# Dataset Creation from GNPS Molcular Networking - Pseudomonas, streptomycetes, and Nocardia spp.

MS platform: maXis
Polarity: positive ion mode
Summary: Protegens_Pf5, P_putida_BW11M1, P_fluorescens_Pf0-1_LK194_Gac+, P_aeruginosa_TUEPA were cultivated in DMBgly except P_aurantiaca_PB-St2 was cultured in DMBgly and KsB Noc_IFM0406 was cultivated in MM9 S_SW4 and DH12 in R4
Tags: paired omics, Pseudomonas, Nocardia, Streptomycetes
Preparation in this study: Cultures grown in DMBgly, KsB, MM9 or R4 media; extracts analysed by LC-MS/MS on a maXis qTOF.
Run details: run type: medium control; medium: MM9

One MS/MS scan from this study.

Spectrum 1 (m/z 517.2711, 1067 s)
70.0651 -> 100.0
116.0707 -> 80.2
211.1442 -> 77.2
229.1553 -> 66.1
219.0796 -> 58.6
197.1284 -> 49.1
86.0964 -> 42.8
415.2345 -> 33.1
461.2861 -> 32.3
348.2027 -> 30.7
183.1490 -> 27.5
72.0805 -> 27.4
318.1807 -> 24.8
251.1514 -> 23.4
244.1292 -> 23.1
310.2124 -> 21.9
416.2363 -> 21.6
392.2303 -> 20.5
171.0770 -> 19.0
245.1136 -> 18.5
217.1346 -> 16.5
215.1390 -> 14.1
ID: Low-mass fragments fit 171.0770 C7H11N2O3+, 116.0707 C5H10NO2+, 86.0964 C5H12N+, 72.0805 C4H10N+, 70.0651 C4H8N+. Commonly read as 86.0964 (leucine or isoleucine immonium), 70.0651 (proline immonium), though other structures fit. Candidate ion formulas, none certain: C26H37N4O7+ (92% of fragment height). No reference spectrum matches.
